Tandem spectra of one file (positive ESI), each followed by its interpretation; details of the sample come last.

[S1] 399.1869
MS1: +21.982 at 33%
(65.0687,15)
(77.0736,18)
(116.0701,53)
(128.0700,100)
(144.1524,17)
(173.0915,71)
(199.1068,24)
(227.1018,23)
Ion C17H27N4O7+, likely [M+H]+ of C17H26N4O7; structure open. Confidence 0.81. Elutes at 4.2 min. Collision energy 35.
Annotated peaks: 116.0701 C5H10NO2+ | 128.0700 C6H10NO2+ | 173.0915 C7H13N2O3+ | 199.1068 C9H15N2O3+ | 227.1018 C10H15N2O4+

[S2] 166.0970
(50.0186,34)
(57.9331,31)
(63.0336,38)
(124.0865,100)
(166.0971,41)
Best ion formula, uncertain: C8H12N3O+. The spectrum may be mixed. Elutes at 4.0 min. Collision energy 35.

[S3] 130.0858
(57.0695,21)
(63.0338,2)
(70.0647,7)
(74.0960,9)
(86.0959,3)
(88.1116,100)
Composition C6H12NO2+; not identified further. The spectrum may be mixed. Elutes at 4.2 min. Collision energy 35.

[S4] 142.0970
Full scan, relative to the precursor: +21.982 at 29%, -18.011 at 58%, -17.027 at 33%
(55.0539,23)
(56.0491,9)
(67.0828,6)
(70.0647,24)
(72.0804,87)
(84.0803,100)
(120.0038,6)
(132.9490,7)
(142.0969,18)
Ion C6H12N3O+, likely [M+H]+ of C6H11N3O; structure open. Confidence 0.86. Elutes at 3.9 min. Collision energy 35.
Possible structures for C6H11N3O [M+H]+ (probability): 2-amino-4-propan-2-yl-1,4-dihydroimidazol-5-one, CC(C)C1N=C(N)NC1=O 4% | 2-amino-4-propyl-1,4-dihydroimidazol-5-one, CCCC1N=C(N)NC1=O 3% | 4-amino-5-ethyl-5-methyl-1H-imidazol-2-one, CCC1(C)NC(=O)N=C1N 3% | 2-amino-4-ethyl-4-methyl-1H-imidazol-5-one, CCC1(C)N=C(N)NC1=O 3% | something else 87%
Annotated peaks: 55.0539 C4H7+ | 56.0491 C3H6N+ | 70.0647 C4H8N+ | 72.0804 C4H10N+ | 84.0803 C5H10N+ | 142.0969 C6H12N3O+ (precursor)

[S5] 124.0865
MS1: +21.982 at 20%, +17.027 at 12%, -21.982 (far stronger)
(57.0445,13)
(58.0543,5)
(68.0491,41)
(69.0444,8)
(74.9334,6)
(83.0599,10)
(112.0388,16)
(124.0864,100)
Ion C6H10N3+, likely [M+H]+ of C6H9N3; structure open. Confidence 0.72. Elutes at 4.0 min. Collision energy 35.
Annotated peaks: 57.0445 C2H5N2+ | 68.0491 C4H6N+ | 69.0444 C3H5N2+ | 83.0599 C4H7N2+ | 124.0864 C6H10N3+ (precursor)

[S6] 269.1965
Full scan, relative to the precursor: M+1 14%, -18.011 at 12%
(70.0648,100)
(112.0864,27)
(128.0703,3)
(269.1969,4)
Best ion formula, uncertain: C13H25N4O2+. A better scan would help confirm this. Confidence 0.69. Elutes at 4.0 min. Collision energy 35.
Annotated peaks: 70.0648 C4H8N+ | 112.0864 C5H10N3+ | 269.1969 C13H25N4O2+ (precursor)

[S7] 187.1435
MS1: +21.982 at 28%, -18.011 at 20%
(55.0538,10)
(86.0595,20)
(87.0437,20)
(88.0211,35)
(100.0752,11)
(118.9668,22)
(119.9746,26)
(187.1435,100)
Best ion formula, uncertain: C9H19N2O2+. A better scan would help confirm this. Elutes at 4.1 min. Collision energy 35.

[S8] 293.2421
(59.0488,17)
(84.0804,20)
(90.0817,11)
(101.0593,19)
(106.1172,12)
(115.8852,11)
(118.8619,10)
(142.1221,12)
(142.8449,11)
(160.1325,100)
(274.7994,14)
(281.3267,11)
[M+H]+ of C14H32N2O4, probably Edetol, CC(O)CN(CCN(CC(C)O)CC(C)O)CC(C)O. Class: Organonitrogen compounds. Confidence 0.84. Elutes at 4.0 min. Collision energy 35.
Possible structures for C14H32N2O4 [M+H]+ (probability): Edetol, CC(O)CN(CCN(CC(C)O)CC(C)O)CC(C)O 84% | OCCCN(CCCO)CCN(CCCO)CCCO 6% | something else 10%
Annotated peaks: 59.0488 C3H7O+ | 84.0804 C5H10N+ | 101.0593 C5H9O2+ | 142.1221 C8H16NO+ | 160.1325 C8H18NO2+

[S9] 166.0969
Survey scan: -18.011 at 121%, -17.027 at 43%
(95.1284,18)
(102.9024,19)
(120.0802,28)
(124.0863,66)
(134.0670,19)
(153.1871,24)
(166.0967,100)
Composition C8H12N3O+; not identified further. A better scan would help confirm this. Elutes at 4.0 min. Collision energy 35.

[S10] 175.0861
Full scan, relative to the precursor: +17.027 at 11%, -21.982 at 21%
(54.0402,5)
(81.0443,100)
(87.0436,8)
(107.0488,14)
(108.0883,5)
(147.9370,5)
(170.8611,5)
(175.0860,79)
Ion C10H11N2O+, likely [M+H]+ of C10H10N2O; structure open. Confidence 0.79. Elutes at 4.2 min. Collision energy 35.
Possible structures for C10H10N2O [M+H]+ (probability): 4-(1H-pyrazol-5-ylmethyl)phenol, Oc1ccc(Cc2ccn[nH]2)cc1 8% | 3-(1H-pyrazol-4-ylmethyl)phenol, Oc1cccc(Cc2cn[nH]c2)c1 5% | 3-(1H-imidazol-2-ylmethyl)phenol, Oc1cccc(Cc2ncc[nH]2)c1 3% | something else 84%
Annotated peaks: 81.0443 C4H5N2+ | 107.0488 C7H7O+ | 175.0860 C10H11N2O+ (precursor)

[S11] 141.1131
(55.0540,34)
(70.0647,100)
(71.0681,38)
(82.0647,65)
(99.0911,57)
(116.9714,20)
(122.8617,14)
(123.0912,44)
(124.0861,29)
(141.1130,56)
Ion C6H13N4+, likely [M+H]+ of C6H12N4; structure open. Confidence 0.84. The spectrum may be mixed. Elutes at 4.2 min. Collision energy 35.
Possible structures for C6H12N4 [M+H]+ (probability): 2-(4-cyanobutyl)guanidine, N#CCCCCN=C(N)N 45% | 4-ethyl-3,4-dihydropyrazole-2-carboximidamide, CCC1C=NN(C(=N)N)C1 3% | something else 52%
Annotated peaks: 55.0540 C4H7+ | 70.0647 C4H8N+ | 82.0647 C5H8N+ | 99.0911 C5H11N2+ | 124.0861 C6H10N3+ | 141.1130 C6H13N4+ (precursor)

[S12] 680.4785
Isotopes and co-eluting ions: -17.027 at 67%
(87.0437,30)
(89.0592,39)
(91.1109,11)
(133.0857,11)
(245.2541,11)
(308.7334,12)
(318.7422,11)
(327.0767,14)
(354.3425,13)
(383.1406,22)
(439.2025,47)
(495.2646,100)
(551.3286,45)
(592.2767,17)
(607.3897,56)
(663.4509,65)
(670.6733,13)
Ion C42H67NO4P+, likely [M+NH4]+ of C42H63O4P; structure open. Confidence 0.86. Elutes at 4.1 min. Collision energy 35.
Possible structures for C42H63O4P [M+NH4]+ (probability): Tris(2,4-di-tert-butylphenyl)phosphate, CC(C)(C)c1ccc(OP(=O)(Oc2ccc(C(C)(C)C)cc2C(C)(C)C)Oc2ccc(C(C)(C)C)cc2C(C)(C)C)c(C(C)(C)C)c1 30% | something else 70%
Annotated peaks: 327.0767 C18H16O4P+ | 439.2025 C26H32O4P+ | 495.2646 C30H40O4P+ | 607.3897 C38H56O4P+ | 663.4509 C42H64O4P+

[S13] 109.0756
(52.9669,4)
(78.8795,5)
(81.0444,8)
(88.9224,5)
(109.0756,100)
Ion C6H9N2+, likely [M+H]+ of C6H8N2; structure open. Elutes at 4.2 min. Collision energy 35.

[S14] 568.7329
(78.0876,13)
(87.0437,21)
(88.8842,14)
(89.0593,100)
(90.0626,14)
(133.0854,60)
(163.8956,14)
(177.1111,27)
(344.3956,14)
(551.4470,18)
No annotation. The spectrum may be mixed. Elutes at 4.1 min. Collision energy 35.

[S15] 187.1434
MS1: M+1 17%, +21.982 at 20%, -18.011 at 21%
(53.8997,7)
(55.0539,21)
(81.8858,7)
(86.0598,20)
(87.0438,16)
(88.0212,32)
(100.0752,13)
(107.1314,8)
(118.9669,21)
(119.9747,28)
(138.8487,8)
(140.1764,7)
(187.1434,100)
Best ion formula, uncertain: C9H19N2O2+. A better scan would help confirm this. Elutes at 4.0 min. Collision energy 35.

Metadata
Organism or sample type: Homo sapiens
Mass spectrometer: Obitrap ID-X Tribrid
Run details: decomposition stage: Skeletonised; time: 219 days post-mortem; material: tibial bone; clinical group: deceased body donor; method: HILIC, positive ESI, metabolomics
Title: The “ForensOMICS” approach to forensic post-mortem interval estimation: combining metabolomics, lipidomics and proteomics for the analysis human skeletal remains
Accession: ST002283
